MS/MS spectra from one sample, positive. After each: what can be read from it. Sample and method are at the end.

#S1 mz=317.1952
155.0699 <999> (C8H11O3+) | 317.1950 <607> (precursor) | 261.1327 <188> (C12H21O6+ (C4H8 lost)) | 173.0805 <96> (C8H13O4+) | 89.0600 <42> (C4H9O2+) | 111.0441 <42> (C6H7O2+)
Result: Ion formula probably C16H29O6+. tR 15.4 min.
Chance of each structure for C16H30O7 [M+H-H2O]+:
- 6-[2-[2-(2-butoxyethoxy)ethoxy]ethoxy]-6-oxohexanoic acid, CCCCOCCOCCOCCOC(=O)CCCCC(=O)O (0.18)
- CCCCOCCOCCOC(=O)CCCCC(=O)OCCO (in silico) (0.06)
- not listed (0.76)

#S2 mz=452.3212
317.1951 <999> | 145.1221 <857> (C8H17O2+) | 163.1326 <678> (C8H19O3+) | 89.0601 <610> (C4H9O2+) | 435.2948 <557> (C22H43O8+ (NH3 lost)) | 155.0701 <490> (C8H11O3+) | 217.1067 <337> (C10H17O5+) | 273.1696 <244> | 452.3213 <232> (precursor) | 255.1587 <221>
Result: Ion formula C22H46NO8+; adduct and structure open. tR 15.4 min.

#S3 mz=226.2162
226.2162 <999> (precursor) | 161.9694 <382> | 191.1792 <378> (C14H23+ (H2O + NH3 lost)) | 209.1897 <276> (C14H25O+ (NH3 lost)) | 69.0704 <196> (C5H9+) | 184.9851 <157> | 135.1169 <136> | 83.0859 <120> (C6H11+) | 111.1168 <120> (C8H15+) | 121.1012 <113> (C9H13+)
Result: Ion formula C14H28NO+; adduct and structure open. tR 15.5 min.

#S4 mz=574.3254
313.2730 <999> (C19H37O3+) | 331.2837 <972> (C19H39O4+) | 239.2368 <389> (C16H31O+) | 95.0858 <216> (C7H11+) | 57.0706 <153> (C4H9+) | 83.0859 <149> (C6H11+) | 71.0860 <142> (C5H11+) | 109.1014 <134> (C8H13+) | 81.0703 <116> (C6H9+) | 85.1016 <97> (C6H13+)
Result: A weak lead: SQMG 16:0, C25H48O11S, [M+NH4]+. tR 15.5 min.

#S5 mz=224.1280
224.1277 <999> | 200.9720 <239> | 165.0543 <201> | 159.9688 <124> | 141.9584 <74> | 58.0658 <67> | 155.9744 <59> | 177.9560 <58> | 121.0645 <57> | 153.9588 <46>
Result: Ion formula probably C12H18NO3+. tR 15.6 min.

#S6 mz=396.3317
239.1484 <999> (C10H23O6+) | 89.0600 <980> (C4H9O2+) | 379.3051 <952> (C20H43O6+ (NH3 lost)) | 133.0857 <743> (C6H13O3+) | 71.0860 <155> (C5H11+) | 85.1013 <135> (C6H13+) | 177.1120 <119> (C8H17O4+) | 57.0703 <115> (C4H9+) | 396.3315 <91> (precursor) | 151.0959 <46> (C6H15O4+)
Result: [M+NH4]+ of C20H42O6; a weak lead is 2-[2-[2-[2-(2-decoxyethoxy)ethoxy]ethoxy]ethoxy]ethanol, CCCCCCCCCCOCCOCCOCCOCCOCCO or something close to it. Likely class: Organooxygen compounds. tR 15.7 min.
Chance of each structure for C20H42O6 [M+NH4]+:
- 2-[2-[2-[2-(2-decoxyethoxy)ethoxy]ethoxy]ethoxy]ethanol, CCCCCCCCCCOCCOCCOCCOCCOCCO (0.57)
- CCCCC(C)CCCCOCCOCCOCCOCCOCCO (0.06)
- CCCCCC(CCC)COCCOCCOCCOCCOCCO (0.04)
- not listed (0.33)

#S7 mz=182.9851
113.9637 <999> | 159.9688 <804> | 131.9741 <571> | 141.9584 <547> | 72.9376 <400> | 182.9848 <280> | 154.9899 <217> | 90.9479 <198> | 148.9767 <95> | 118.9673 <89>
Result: Likely inorganic or metal-containing ion. tR 15.7 min.

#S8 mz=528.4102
89.0600 <999> (C4H9O2+) | 511.3834 <997> (C26H55O9+ (NH3 lost)) | 528.4086 <953> (precursor) | 133.0858 <585> (C6H13O3+) | 85.1013 <271> (C6H13+) | 177.1118 <234> (C8H17O4+) | 71.0859 <232> (C5H11+) | 57.0705 <194> (C4H9+) | 229.2159 <110> (C14H29O2+) | 511.3110 <76>
Result: [M+NH4]+ of C26H54O9; a weak lead is CCCCCCCCCCOCCOCCOCCOCCOCCOCCOCCOCCO or something close to it. Likely class: Organooxygen compounds. tR 15.7 min.
Chance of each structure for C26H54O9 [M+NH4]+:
- CCCCCCCCCCOCCOCCOCCOCCOCCOCCOCCOCCO (0.59)
- CC(C)CCCCCCCOCCOCCOCCOCCOCCOCCOCCOCCO (0.04)
- not listed (0.37)

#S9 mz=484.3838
89.0600 <999> (C4H9O2+) | 467.3571 <974> (C24H51O8+ (NH3 lost)) | 133.0857 <583> (C6H13O3+) | 484.3830 <548> (precursor) | 85.1015 <266> (C6H13+) | 71.0860 <236> (C5H11+) | 57.0705 <203> (C4H9+) | 177.1120 <172> (C8H17O4+) | 327.2005 <109> (C14H31O8+) | 229.2153 <103> (C14H29O2+)
Result: [M+NH4]+ of C24H50O8; a weak lead is CCCCCCCCCCOCCOCCOCCOCCOCCOCCOCCO or something close to it. Likely class: Organooxygen compounds. tR 15.7 min.
Chance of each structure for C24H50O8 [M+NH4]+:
- CCCCCCCCCCOCCOCCOCCOCCOCCOCCOCCO (0.66)
- not listed (0.34)

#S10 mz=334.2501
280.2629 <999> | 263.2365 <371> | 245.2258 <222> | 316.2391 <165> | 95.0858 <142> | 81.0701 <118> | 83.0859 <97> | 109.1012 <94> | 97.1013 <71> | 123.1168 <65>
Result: Neutral losses: H2O to 316.2391. Low-mass fragments fit 123.1168 C9H15+, 109.1012 C8H13+, 97.1013 C7H13+, 95.0858 C7H11+, 83.0859 C6H11+, 81.0701 C6H9+. tR 15.7 min.

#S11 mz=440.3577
423.3305 <999> (C22H47O7+ (NH3 lost)) | 89.0600 <873> (C4H9O2+) | 133.0859 <437> (C6H13O3+) | 440.3591 <217> (precursor) | 85.1017 <212> (C6H13+) | 57.0705 <207> (C4H9+) | 71.0860 <179> (C5H11+) | 229.2160 <110> (C14H29O2+) | 177.1112 <97> (C8H17O4+) | 69.0302 <81>
Result: [M+NH4]+ of C22H46O7; a weak lead is CCCCCCCCCCOCCOCCOCCOCCOCCOCCO or something close to it. Likely class: Organooxygen compounds. tR 15.8 min.
Chance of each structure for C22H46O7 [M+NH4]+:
- CCCCCCCCCCOCCOCCOCCOCCOCCOCCO (0.62)
- CC(C)CCCCCCCOCCOCCOCCOCCOCCOCCO (0.06)
- not listed (0.32)

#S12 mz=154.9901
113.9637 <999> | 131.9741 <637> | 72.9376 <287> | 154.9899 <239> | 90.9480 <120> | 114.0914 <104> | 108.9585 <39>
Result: Likely inorganic or metal-containing ion. tR 15.8 min.

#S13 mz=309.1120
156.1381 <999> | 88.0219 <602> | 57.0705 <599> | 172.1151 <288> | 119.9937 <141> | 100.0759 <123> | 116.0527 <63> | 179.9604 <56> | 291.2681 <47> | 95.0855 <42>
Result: Low-mass fragments fit 156.1381 C9H18NO+, 100.0759 C5H10NO+. tR 15.8 min.

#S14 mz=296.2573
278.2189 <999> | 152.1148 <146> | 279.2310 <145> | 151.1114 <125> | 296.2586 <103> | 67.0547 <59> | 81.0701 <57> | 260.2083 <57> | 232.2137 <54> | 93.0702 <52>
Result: Ion formula probably C18H34NO2+. Much of the strong signal is not assigned to this ion. tR 15.9 min.

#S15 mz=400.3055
271.1535 <999> (C14H23O5+) | 383.2771 <490> | 89.0599 <471> | 57.0705 <368> (C4H9+) | 121.0644 <294> (C8H9O+) | 165.0904 <249> (C10H13O2+) | 133.0856 <190> | 68.0829 <150> | 68.0870 <95> | 177.1109 <68>
Result: Likely Triton X-45(n=4), CC(C)(C)CC(C)(C)c1ccc(OCCOCCOCCOCCO)cc1 (C22H38O5, [M+NH4]+). Likely class: Benzene and substituted derivatives. tR 15.9 min.
Chance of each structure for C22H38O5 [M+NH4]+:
- Triton X-45(n=4), CC(C)(C)CC(C)(C)c1ccc(OCCOCCOCCOCCO)cc1 (0.78)
- not listed (0.22)

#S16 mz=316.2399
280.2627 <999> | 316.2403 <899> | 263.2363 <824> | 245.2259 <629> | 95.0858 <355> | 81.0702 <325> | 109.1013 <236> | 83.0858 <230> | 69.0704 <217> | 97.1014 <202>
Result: Neutral losses: HCl to 280.2627. Low-mass fragments fit 109.1013 C8H13+, 97.1014 C7H13+, 95.0858 C7H11+, 83.0858 C6H11+, 81.0702 C6H9+. tR 16.0 min.

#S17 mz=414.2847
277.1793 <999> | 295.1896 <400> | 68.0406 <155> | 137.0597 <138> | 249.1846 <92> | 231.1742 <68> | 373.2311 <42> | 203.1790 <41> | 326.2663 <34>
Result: Likely formula C22H36O6 ([M+NH4]+, ion C22H40NO6+). Much of the strong signal is not assigned to this ion. tR 16.0 min.

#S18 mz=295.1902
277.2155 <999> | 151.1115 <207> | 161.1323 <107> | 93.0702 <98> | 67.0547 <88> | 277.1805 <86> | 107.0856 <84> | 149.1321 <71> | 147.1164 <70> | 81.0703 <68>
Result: Ion formula probably C17H27O4+. Much of the strong signal is not assigned to this ion. tR 16.0 min.

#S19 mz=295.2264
277.2157 <999> (C18H29O2+ (H2O lost)) | 151.1116 <216> (C10H15O+) | 161.1323 <101> (C12H17+) | 93.0701 <86> (C7H9+) | 107.0856 <78> (C8H11+) | 81.0703 <74> (C6H9+) | 241.1947 <65> (C18H25+ (3 H2O lost)) | 147.1167 <60> (C11H15+) | 67.0548 <60> (C5H7+) | 69.0704 <60> (C5H9+)
Result: Likely formula C18H30O3 ([M+H]+, ion C18H31O3+). Likely class: Fatty Acyls. tR 16.1 min.

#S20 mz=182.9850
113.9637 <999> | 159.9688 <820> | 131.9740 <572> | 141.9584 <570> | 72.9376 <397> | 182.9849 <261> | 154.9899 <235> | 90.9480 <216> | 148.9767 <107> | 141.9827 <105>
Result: Likely inorganic or metal-containing ion. tR 16.1 min.

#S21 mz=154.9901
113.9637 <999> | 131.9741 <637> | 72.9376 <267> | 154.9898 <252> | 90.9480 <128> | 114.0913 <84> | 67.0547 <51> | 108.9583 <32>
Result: Likely inorganic or metal-containing ion. tR 16.2 min.

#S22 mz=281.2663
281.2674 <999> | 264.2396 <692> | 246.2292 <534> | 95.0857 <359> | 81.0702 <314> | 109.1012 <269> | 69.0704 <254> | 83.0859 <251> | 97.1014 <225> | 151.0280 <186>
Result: Ion formula C18H34NO+; adduct and structure open. The selected precursor is its M+1 isotope peak. tR 16.2 min.

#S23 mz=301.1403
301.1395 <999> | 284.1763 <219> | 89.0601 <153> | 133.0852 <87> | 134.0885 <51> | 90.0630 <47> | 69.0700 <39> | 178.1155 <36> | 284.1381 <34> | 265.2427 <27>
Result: Ion formula probably C16H22NaO4+. A better scan would help confirm this. tR 16.3 min.

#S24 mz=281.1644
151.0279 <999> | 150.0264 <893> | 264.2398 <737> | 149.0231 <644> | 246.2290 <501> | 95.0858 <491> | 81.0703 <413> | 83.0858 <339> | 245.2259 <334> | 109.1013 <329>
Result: Low-mass fragments fit 109.1013 C8H13+, 95.0858 C7H11+, 83.0858 C6H11+, 81.0703 C6H9+. tR 16.3 min.

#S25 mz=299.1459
299.1457 <999> (precursor) | 282.1429 <320> (C19H22S+•) | 155.1426 <82> | 95.0857 <78> (C7H11+) | 97.1013 <61> (C7H13+) | 71.0859 <59> (C5H11+) | 83.0859 <56> (C6H11+) | 81.0702 <55> (C6H9+) | 264.2397 <52> | 282.2495 <43>
Result: Ion formula probably C19H23OS+. A better scan would help confirm this. tR 16.3 min.

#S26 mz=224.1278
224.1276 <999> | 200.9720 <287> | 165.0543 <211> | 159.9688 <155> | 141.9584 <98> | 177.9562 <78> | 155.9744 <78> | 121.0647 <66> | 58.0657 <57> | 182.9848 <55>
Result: Ion formula probably C12H18NO3+. tR 16.3 min.

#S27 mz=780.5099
73.0289 <999> (C3H5O2+) | 780.5086 <616> (precursor) | 57.0705 <256> (C4H9+) | 277.2169 <182> (C18H29O2+) | 89.0600 <177> (C4H9O2+) | 233.1893 <122> (C16H25O+) | 87.0444 <99> (C4H7O2+) | 147.0801 <87> (C10H11O+) | 133.0858 <79> (C6H13O3+) | 121.0651 <65> (C8H9O+)
Result: Likely formula C39H70O14 ([M+NH4]+, ion C39H74NO14+). tR 16.5 min.
Chance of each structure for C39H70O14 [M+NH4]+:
- CC(C)(C)CC(C)(C)c1ccc(OCCOCCOCCOCCOCCOCCOCCOCCOCCOCCOCCOCCOC=O)cc1 (in silico) (0.07)
- CCCCCCCCc1ccc(OCCOCCOCCOCCOCCOCCOCCOCCOCCOCCOCCOCCC(=O)O)cc1 (0.06)
- CCCCCCCCc1ccc(OCCOCCOCCOCCOCCOCCOCCOCCOCCOCCOCCOCC(=O)OC)cc1 (0.04)
- not listed (0.83)

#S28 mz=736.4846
73.0289 <999> (C3H5O2+) | 57.0705 <297> (C4H9+) | 736.4785 <287> (precursor) | 89.0601 <215> (C4H9O2+) | 133.0859 <104> (C6H13O3+) | 233.1891 <100> (C16H25O+) | 277.2165 <93> (C18H29O2+) | 121.0646 <89> (C8H9O+) | 87.0443 <83> (C4H7O2+) | 165.0903 <68> (C10H13O2+)
Result: Likely formula C37H66O13 ([M+NH4]+, ion C37H70NO13+). Likely class: Benzene and substituted derivatives. tR 16.6 min.
Chance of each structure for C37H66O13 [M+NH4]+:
- CC(C)(C)CC(C)(C)c1ccc(OCCOCCOCCOCCOCCOCCOCCOCCOCCOCCOCCOC=O)cc1 (in silico) (0.13)
- CCCCCCCCc1ccc(OCCOCCOCCOCCOCCOCCOCCOCCOCCOCCOCC(=O)OC)cc1 (0.03)
- not listed (0.84)

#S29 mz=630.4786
89.0600 <999> (C4H9O2+) | 630.4775 <716> (precursor) | 133.0858 <509> (C6H13O3+) | 613.4510 <389> (C31H65O11+ (NH3 lost)) | 85.1015 <235> (C6H13+) | 71.0860 <219> (C5H11+) | 57.0705 <199> (C4H9+) | 177.1116 <151> (C8H17O4+) | 87.0444 <100> (C4H7O2+) | 243.2317 <86> (C15H31O2+)
Result: [M+NH4]+ of C31H64O11; a weak lead is CCCCCCCCCCCOCCOCCOCCOCCOCCOCCOCCOCCOCCOCCO or something close to it. Likely class: Organooxygen compounds. tR 16.6 min.
Chance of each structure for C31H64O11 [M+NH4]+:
- CCCCCCCCCCCOCCOCCOCCOCCOCCOCCOCCOCCOCCOCCO (0.59)
- not listed (0.41)

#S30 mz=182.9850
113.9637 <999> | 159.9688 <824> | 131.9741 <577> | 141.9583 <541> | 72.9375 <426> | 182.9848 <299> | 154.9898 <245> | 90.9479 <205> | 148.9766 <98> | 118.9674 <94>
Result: Likely inorganic or metal-containing ion. tR 16.7 min.

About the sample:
Sample origin: Solanum cladotrichum
Instrument: Q Exactive Plus
Preparation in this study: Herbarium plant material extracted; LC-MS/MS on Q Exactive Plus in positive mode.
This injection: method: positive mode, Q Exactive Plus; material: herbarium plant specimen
Dataset: RFA Herbarium Solanum samples 2018
Accession: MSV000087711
